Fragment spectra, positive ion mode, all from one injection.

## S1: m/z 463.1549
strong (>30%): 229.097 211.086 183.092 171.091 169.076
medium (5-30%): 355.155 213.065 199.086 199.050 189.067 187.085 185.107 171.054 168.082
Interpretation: Not annotated. RT 4.8 min.

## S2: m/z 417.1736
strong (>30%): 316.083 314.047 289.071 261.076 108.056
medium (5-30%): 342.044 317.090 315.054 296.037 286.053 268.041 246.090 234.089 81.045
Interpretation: Small ions: 81.045 C4H5N2+. RT 4.8 min.

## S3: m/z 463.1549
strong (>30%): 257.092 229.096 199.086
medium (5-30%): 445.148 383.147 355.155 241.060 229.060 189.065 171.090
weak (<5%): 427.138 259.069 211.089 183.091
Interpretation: Tentative formulas, best first: C25H21F2N4O3+ (96% of fragment height); C19H31N2O7S2+ (96% of fragment height). RT 4.8 min.

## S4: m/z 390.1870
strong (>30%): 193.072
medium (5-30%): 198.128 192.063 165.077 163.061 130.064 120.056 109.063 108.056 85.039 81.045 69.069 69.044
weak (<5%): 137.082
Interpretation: Small ions: 130.064 C9H8N+, 85.039 C3H5N2O+, 81.045 C4H5N2+, 69.069 C5H9+, 69.044 C3H5N2+. Often a marker: 130.064 (indole methylene); isomers are possible. RT 4.8 min.

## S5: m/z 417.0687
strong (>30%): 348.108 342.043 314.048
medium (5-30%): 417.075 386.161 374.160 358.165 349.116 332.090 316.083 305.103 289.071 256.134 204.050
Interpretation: No confident match or formula. RT 4.8 min.

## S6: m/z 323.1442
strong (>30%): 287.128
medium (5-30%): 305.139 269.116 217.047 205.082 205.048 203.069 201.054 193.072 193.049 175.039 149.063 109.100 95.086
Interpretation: Small ions: 109.100 C8H13+, 95.086 C7H11+. RT 4.8 min.

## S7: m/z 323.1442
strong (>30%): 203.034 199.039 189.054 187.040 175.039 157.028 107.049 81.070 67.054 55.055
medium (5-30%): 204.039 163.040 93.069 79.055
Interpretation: Small ions: 107.049 C7H7O+, 93.069 C7H9+, 81.070 C6H9+, 79.055 C6H7+, 67.054 C5H7+, 55.055 C4H7+. RT 4.8 min.

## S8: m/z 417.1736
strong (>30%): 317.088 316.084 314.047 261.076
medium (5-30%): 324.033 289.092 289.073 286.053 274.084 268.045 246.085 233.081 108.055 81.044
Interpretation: Small ions: 81.044 C4H5N2+. RT 4.8 min.

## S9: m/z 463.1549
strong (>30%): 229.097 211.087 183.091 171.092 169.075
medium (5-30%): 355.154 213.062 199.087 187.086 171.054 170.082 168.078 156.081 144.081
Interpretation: Small ions: 156.081 C11H10N+, 144.081 C10H10N+. RT 4.8 min.

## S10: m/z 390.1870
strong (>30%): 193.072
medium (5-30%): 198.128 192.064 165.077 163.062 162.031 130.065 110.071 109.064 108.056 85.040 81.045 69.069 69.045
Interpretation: Small ions: 130.065 C9H8N+, 85.040 C3H5N2O+, 81.045 C4H5N2+, 69.069 C5H9+, 69.045 C3H5N2+. Often a marker: 130.065 (indole methylene); isomers are possible. RT 4.8 min.

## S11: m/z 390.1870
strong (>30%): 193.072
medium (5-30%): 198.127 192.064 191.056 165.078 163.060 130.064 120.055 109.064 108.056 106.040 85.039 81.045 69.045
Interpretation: Small ions: 120.055 C6H6N3+, 85.039 C3H5N2O+, 81.045 C4H5N2+, 69.045 C3H5N2+. RT 4.9 min.

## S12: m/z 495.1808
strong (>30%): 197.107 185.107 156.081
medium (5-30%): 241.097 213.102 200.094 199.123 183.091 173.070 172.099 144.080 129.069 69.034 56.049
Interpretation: Tentative formulas, best first: C19H31N2O13+ (100% of fragment height). Small ions: 156.081 C11H10N+, 144.080 C10H10N+, 129.069 C10H9+, 56.049 C3H6N+. RT 4.9 min.

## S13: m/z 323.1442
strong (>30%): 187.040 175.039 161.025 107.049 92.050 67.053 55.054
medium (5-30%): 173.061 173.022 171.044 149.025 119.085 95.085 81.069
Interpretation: Small ions: 119.085 C9H11+, 95.085 C7H11+, 92.050 C6H6N+, 55.054 C4H7+. RT 4.9 min.

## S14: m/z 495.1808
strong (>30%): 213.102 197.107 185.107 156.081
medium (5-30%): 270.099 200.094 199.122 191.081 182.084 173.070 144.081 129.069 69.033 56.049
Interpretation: Tentative formulas, best first: C19H31N2O13+ (100% of fragment height). Small ions: 156.081 C11H10N+, 144.081 C10H10N+, 56.049 C3H6N+. RT 4.9 min.

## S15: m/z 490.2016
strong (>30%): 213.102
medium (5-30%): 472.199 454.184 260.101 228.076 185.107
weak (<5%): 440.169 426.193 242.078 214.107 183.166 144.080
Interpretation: Tentative formulas, best first: C20H32N3O11+ (82% of fragment height). RT 4.9 min.

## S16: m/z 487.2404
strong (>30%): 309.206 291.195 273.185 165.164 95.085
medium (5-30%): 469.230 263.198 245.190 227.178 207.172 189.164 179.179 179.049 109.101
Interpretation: Tentative formulas, best first: C20H39O13+ (95% of fragment height); C26H35N2O7+ (95% of fragment height). Precursor loses H2O to 469.230. Small ions: 165.164 C12H21+, 109.101 C8H13+, 95.085 C7H11+. RT 4.9 min.

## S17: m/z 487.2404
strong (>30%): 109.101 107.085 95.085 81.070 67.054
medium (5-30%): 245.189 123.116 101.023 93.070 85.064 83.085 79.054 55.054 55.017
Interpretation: Tentative formulas, best first: C20H39O13+ (97% of fragment height). Small ions: 123.116 C9H15+, 109.101 C8H13+, 107.085 C8H11+, 101.023 C4H5O3+, 95.085 C7H11+, 93.070 C7H9+, 83.085 C6H11+, 81.070 C6H9+, 79.054 C6H7+, 67.054 C5H7+, 55.054 C4H7+, 55.017 C3H3O+. RT 4.9 min.

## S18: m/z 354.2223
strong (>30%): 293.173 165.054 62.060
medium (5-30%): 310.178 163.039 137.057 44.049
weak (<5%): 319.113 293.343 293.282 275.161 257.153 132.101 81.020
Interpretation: Small ions: 62.060 C2H8NO+, 44.049 C2H6N+. RT 4.9 min.

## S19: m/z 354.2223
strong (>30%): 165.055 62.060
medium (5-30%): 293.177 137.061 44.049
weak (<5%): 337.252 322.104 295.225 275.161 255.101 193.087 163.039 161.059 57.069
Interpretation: Small ions: 62.060 C2H8NO+, 44.049 C2H6N+. RT 4.9 min.

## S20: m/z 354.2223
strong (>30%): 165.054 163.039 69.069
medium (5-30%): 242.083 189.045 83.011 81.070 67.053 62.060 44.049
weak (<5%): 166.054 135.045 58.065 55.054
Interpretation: Small ions: 81.070 C6H9+, 69.069 C5H9+, 62.060 C2H8NO+, 44.049 C2H6N+. RT 4.9 min.

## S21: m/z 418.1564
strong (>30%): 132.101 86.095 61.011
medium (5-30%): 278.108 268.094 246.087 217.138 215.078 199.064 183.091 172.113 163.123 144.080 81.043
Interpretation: Precursor loses C8H13NO5 to 215.078. Small ions: 172.113 C12H14N+, 144.080 C10H10N+, 86.095 C5H12N+. Often a marker: 86.095 (leucine or isoleucine immonium); isomers are possible. RT 4.9 min.

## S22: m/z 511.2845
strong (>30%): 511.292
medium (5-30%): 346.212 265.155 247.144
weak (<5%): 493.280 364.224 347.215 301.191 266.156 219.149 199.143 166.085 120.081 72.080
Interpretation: Tentative formulas, best first: C22H43N2O11+ (89% of fragment height). Small ions: 72.080 C4H10N+. RT 5.0 min.

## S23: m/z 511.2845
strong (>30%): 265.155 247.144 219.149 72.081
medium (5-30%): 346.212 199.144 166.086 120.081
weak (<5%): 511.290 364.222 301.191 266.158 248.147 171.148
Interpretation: Tentative formulas, best first: C22H43N2O11+ (95% of fragment height). Small ions: 120.081 C8H10N+, 72.081 C4H10N+. RT 5.0 min.

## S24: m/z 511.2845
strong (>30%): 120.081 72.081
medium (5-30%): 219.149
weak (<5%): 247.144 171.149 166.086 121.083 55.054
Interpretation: Tentative formulas, best first: C22H43N2O11+ (96% of fragment height). Small ions: 120.081 C8H10N+, 72.081 C4H10N+. Often a marker: 120.081 (phenylalanine immonium); isomers are possible. RT 5.0 min.

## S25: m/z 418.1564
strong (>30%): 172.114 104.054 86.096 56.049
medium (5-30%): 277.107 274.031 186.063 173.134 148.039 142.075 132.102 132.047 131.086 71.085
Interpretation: Small ions: 131.086 C10H11+, 86.096 C5H12N+, 71.085 C5H11+, 56.049 C3H6N+. Often a marker: 86.096 (leucine or isoleucine immonium); isomers are possible. RT 5.0 min.

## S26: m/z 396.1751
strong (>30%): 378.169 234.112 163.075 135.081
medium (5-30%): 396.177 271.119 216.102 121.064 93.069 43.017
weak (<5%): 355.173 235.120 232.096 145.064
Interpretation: Tentative formulas, best first: C18H26N3O7+ (79% of fragment height); C16H31NO8P+ (90% of fragment height). Small ions: 135.081 C9H11O+, 93.069 C7H9+, 43.017 C2H3O+. RT 5.0 min.

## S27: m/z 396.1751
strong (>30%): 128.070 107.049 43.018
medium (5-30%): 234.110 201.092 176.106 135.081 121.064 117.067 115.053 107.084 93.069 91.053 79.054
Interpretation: Tentative formulas, best first: C16H31NO8P+ (89% of fragment height). Small ions: 135.081 C9H11O+, 93.069 C7H9+, 91.053 C7H7+, 79.054 C6H7+, 43.018 C2H3O+. Often a marker: 91.053 (benzyl or tropylium); isomers are possible. RT 5.0 min.

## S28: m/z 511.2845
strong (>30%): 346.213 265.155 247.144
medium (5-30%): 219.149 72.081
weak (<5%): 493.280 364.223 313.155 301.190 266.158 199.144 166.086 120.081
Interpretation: Tentative formulas, best first: C22H43N2O11+ (93% of fragment height). Small ions: 72.081 C4H10N+. RT 5.0 min.

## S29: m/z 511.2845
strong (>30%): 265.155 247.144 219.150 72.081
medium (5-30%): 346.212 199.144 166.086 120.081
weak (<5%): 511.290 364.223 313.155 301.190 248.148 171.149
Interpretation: Tentative formulas, best first: C22H43N2O11+ (93% of fragment height). Small ions: 120.081 C8H10N+, 72.081 C4H10N+. Often a marker: 120.081 (phenylalanine immonium); isomers are possible. RT 5.0 min.

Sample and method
Sample origin: Penicillium atrosanguineum
Instrument: 6545 Q-TOF LC/MS
Preparation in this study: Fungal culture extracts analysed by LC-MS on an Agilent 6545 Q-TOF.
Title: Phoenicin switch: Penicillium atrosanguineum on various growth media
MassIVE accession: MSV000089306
